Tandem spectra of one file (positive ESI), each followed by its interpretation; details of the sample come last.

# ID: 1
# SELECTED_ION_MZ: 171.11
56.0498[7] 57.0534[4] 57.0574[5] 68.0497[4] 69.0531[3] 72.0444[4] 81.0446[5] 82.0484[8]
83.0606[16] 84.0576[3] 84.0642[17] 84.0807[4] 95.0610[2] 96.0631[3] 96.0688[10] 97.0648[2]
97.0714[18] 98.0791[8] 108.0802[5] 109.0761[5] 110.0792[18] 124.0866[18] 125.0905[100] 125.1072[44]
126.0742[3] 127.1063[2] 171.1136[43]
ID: By mass alone: 124.0866 C6H10N3+. No formula scored well. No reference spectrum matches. Retention time: 637 s.

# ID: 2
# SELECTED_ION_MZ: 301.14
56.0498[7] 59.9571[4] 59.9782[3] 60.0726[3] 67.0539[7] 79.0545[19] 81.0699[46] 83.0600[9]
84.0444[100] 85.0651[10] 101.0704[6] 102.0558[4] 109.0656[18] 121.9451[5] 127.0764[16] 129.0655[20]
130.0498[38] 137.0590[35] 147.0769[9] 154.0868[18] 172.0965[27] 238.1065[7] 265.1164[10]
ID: By mass alone: 172.0965 C8H14NO3+, 154.0868 C8H12NO2+, 147.0769 C5H11N2O3+, 130.0498 C5H8NO3+, 129.0655 C5H9N2O2+, 85.0651 C5H9O+, 84.0444 C4H6NO+, 83.0600 C4H7N2+, 81.0699 C6H9+, 79.0545 C6H7+, 67.0539 C5H7+, 56.0498 C3H6N+. Often a marker: 84.0444 (glutamate or glutamine fragment); isomers are possible. No formula scored well. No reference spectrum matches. Retention time: 638 s.

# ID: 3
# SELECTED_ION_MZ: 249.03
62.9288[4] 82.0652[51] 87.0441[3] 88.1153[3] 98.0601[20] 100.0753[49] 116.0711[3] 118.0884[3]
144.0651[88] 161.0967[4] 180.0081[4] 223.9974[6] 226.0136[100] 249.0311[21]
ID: By mass alone: 98.0601 C5H8NO+. No formula scored well. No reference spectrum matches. Retention time: 641 s.

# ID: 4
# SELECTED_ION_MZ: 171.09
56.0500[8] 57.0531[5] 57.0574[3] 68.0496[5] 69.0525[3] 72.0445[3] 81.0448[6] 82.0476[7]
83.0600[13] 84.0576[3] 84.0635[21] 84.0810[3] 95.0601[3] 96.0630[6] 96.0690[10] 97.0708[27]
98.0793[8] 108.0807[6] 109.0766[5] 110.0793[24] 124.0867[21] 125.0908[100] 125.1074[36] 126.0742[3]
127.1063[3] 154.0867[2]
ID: By mass alone: 108.0807 C7H10N+, 83.0600 C4H7N2+, 81.0448 C4H5N2+, 56.0500 C3H6N+. No formula scored well. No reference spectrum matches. Retention time: 640 s.

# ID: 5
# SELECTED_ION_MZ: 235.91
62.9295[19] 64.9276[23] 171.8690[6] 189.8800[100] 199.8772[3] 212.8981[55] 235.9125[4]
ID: Likely inorganic or metal-containing ion. Estimated probability 0.80. Retention time: 641 s.

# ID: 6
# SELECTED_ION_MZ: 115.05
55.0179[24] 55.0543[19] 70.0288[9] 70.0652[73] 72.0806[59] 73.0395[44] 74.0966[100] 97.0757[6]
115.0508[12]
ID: By mass alone: 73.0395 C2H5N2O+, 70.0288 C3H4NO+, 55.0179 C3H3O+. No formula scored well. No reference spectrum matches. Retention time: 638 s.

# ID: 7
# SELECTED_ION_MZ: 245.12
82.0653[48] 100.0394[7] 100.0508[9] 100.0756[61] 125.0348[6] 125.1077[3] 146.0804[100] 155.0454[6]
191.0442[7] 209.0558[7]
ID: By mass alone: 100.0508 C3H6N3O+. No formula scored well. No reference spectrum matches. Retention time: 637 s.

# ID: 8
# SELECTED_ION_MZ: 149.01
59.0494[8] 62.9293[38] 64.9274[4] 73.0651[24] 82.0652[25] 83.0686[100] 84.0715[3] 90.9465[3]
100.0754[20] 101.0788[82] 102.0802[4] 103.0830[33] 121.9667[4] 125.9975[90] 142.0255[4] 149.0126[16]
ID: No formula scored well. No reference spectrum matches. Retention time: 640 s.

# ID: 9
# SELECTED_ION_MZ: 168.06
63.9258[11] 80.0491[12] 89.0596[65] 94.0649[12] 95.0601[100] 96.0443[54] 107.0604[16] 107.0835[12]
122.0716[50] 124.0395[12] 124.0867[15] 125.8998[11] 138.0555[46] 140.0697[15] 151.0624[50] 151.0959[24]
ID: By mass alone: 122.0716 C6H8N3+, 107.0604 C6H7N2+, 95.0601 C5H7N2+, 94.0649 C6H8N+, 80.0491 C5H6N+. No formula scored well. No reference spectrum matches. Retention time: 640 s.

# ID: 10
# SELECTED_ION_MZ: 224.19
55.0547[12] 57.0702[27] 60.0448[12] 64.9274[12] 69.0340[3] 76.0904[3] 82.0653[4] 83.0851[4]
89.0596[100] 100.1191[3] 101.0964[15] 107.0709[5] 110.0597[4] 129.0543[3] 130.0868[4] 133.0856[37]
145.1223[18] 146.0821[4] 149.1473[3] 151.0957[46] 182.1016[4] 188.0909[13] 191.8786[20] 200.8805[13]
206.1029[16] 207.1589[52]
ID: No formula scored well. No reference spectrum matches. Retention time: 640 s.

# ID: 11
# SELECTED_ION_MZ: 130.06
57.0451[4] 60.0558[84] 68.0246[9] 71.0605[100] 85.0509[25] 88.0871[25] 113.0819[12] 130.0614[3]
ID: By mass alone: 71.0605 C3H7N2+, 68.0246 C2H2N3+. No formula scored well. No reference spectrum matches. Retention time: 636 s.

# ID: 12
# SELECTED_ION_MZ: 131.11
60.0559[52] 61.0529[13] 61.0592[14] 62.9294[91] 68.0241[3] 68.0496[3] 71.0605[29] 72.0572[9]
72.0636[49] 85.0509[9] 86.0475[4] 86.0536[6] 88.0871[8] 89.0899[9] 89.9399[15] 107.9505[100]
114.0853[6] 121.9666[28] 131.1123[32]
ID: No formula scored well. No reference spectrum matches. Retention time: 641 s.

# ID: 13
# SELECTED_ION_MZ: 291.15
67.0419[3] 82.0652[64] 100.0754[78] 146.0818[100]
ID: By mass alone: 100.0754 C5H10NO+, 82.0652 C5H8N+. No formula scored well. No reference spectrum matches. Retention time: 640 s.

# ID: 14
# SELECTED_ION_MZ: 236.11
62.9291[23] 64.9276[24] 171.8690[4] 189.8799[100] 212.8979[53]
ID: Likely inorganic or metal-containing ion. Estimated probability 0.80. Retention time: 639 s.

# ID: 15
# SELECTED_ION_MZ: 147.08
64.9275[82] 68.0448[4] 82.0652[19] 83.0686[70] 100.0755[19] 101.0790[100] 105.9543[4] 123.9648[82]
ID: Likely inorganic or metal-containing ion. A better scan would help confirm this. Estimated probability 0.78. Retention time: 636 s.

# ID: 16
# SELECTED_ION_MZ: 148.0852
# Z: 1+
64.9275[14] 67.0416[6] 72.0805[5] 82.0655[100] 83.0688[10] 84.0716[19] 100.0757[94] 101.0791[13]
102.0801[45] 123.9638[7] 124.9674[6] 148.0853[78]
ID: By mass alone: 100.0757 C5H10NO+, 82.0655 C5H8N+. No formula scored well. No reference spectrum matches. Retention time: 642 s.

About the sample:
Species: Homo sapiens
Mass spectrometer: Q Exactive
Material: urine
Smoking: NonSmoker
Method: pHILIC, Q Exactive, positive mode MS/MS
Extract: chloroform/methanol/water (1:3:1)
Clinical group: resistant hypertension patients
Study: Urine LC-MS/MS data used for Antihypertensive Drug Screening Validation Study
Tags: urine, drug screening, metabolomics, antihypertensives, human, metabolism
